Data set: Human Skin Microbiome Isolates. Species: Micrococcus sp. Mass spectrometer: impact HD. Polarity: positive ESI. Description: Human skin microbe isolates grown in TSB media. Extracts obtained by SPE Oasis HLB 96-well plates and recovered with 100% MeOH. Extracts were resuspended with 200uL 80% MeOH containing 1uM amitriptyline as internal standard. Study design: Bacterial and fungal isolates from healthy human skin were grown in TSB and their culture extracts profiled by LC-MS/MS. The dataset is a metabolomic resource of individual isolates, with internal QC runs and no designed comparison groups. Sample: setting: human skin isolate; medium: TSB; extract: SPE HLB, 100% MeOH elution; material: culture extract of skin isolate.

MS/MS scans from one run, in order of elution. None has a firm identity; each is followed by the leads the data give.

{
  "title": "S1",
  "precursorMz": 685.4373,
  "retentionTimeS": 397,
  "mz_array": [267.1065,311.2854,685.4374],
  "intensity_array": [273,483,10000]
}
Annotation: Tentative composition C42H63NaO4P+. This scan alone may not settle the call.

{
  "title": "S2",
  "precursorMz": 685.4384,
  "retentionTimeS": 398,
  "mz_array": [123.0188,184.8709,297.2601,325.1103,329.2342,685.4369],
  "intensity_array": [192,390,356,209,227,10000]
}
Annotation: Tentative composition C42H63NaO4P+. This scan alone may not settle the call.

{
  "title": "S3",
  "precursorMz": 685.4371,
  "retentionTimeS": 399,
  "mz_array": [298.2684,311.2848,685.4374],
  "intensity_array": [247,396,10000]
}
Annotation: Tentative composition C42H63NaO4P+. This scan alone may not settle the call.

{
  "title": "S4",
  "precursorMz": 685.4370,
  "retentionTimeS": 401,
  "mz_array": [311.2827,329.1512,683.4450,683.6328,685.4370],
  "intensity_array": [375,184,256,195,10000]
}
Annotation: Tentative composition C42H63NaO4P+. This scan alone may not settle the call.

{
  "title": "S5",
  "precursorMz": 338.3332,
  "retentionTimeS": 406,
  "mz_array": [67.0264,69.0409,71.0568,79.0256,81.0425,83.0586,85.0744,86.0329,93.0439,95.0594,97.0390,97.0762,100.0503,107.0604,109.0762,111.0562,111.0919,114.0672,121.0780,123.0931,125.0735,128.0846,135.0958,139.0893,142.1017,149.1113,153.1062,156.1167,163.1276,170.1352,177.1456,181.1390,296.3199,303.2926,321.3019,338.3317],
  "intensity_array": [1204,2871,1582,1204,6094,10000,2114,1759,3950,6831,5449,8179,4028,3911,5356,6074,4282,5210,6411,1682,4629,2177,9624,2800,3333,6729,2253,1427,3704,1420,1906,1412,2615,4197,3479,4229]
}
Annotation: Fragments with one fitting formula: 111.0919 C6H11N2+, 109.0762 C6H9N2+, 107.0604 C6H7N2+, 100.0503 C3H6N3O+, 97.0762 C5H9N2+.

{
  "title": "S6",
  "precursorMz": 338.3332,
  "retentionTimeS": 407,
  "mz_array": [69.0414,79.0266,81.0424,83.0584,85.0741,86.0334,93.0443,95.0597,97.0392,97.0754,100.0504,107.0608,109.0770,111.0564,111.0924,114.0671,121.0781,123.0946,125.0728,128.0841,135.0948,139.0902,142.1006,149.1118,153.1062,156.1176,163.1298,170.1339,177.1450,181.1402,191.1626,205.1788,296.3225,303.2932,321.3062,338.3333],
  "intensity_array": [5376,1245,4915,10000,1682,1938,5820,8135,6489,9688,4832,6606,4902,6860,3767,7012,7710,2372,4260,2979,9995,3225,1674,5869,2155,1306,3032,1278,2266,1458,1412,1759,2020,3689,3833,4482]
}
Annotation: Mass differences fit NH3 to 321.3062, C2H2O to 296.3225. Fragments with one fitting formula: 107.0608 C6H7N2+, 100.0504 C3H6N3O+, 97.0392 C4H5N2O+, 93.0443 C5H5N2+.

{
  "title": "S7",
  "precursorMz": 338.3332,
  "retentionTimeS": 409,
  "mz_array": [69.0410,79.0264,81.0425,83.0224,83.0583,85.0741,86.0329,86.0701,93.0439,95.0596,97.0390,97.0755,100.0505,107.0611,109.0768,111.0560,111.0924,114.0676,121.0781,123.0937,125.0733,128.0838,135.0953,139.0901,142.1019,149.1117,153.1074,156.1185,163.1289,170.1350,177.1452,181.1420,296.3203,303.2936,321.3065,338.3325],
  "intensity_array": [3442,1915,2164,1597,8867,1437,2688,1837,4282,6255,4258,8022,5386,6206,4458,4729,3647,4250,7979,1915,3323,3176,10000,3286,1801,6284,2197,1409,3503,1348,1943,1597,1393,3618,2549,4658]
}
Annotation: Mass differences fit NH3 to 321.3065. Fragments with one fitting formula: 100.0505 C3H6N3O+, 97.0755 C5H9N2+.

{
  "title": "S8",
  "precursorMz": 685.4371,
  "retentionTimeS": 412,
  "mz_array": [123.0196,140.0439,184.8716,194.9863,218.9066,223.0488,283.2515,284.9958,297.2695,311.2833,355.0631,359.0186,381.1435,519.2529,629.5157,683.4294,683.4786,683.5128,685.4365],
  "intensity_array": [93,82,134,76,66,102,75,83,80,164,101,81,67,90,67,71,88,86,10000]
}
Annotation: Ion formula C42H63NaO4P+; adduct and structure open. This ion alone may not settle the call.

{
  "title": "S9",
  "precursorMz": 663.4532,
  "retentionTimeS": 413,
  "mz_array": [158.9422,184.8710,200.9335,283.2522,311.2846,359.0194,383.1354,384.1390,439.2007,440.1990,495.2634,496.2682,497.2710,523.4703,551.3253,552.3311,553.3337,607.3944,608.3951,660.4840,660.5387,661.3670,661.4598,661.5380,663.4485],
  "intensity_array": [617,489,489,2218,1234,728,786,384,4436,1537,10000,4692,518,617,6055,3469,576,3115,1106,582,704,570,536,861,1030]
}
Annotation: Ion formula C42H64O4P+; adduct and structure open. This scan alone may not settle the call.

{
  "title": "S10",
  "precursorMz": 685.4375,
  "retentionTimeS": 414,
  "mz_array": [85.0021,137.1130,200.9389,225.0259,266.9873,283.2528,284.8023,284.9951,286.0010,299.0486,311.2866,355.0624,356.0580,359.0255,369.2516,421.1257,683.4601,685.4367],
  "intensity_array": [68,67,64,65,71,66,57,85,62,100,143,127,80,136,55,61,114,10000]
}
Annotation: Ion formula C42H63NaO4P+; adduct and structure open. This ion alone may not settle the call.

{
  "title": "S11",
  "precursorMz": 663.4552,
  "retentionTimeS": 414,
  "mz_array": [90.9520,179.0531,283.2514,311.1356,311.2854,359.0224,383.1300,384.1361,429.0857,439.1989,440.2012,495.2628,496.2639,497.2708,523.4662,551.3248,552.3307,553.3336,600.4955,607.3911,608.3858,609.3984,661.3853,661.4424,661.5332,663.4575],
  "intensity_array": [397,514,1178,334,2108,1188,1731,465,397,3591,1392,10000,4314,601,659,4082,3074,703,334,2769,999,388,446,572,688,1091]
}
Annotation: Ion formula C42H64O4P+; adduct and structure open. This scan alone may not settle the call.

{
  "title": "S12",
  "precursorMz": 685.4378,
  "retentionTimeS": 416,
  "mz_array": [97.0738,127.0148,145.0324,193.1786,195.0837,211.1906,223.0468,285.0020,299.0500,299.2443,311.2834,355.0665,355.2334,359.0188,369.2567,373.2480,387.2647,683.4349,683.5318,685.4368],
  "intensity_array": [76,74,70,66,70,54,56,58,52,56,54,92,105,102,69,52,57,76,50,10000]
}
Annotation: Ion formula C42H63NaO4P+; adduct and structure open. This ion alone may not settle the call.

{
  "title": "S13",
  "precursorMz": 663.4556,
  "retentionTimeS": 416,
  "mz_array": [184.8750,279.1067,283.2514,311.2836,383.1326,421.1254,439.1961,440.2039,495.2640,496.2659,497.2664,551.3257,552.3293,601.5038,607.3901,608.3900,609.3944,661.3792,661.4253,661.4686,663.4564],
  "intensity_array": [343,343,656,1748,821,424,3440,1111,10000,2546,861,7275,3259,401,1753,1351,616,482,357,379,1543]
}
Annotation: Ion formula C42H64O4P+; adduct and structure open. This scan alone may not settle the call.

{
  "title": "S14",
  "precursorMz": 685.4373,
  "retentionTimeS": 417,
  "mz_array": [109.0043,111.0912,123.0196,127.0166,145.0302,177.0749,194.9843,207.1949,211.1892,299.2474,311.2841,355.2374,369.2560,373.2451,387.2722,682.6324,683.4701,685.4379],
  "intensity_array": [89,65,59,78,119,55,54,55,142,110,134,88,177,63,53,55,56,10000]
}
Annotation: Ion formula C42H63NaO4P+; adduct and structure open. This ion alone may not settle the call.

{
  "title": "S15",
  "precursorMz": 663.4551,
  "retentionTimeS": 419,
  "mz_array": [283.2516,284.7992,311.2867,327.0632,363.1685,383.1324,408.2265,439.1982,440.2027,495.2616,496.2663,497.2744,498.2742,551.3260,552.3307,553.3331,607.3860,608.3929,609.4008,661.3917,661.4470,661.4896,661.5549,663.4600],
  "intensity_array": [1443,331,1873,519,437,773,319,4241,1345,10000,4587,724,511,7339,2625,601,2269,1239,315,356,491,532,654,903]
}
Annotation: Ion formula C42H64O4P+; adduct and structure open. This scan alone may not settle the call.

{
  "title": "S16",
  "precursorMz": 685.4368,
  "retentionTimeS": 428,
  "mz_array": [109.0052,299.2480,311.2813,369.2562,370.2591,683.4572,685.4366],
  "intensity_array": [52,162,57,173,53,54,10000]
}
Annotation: Tentative composition C37H67O7P2+. This scan alone may not settle the call.
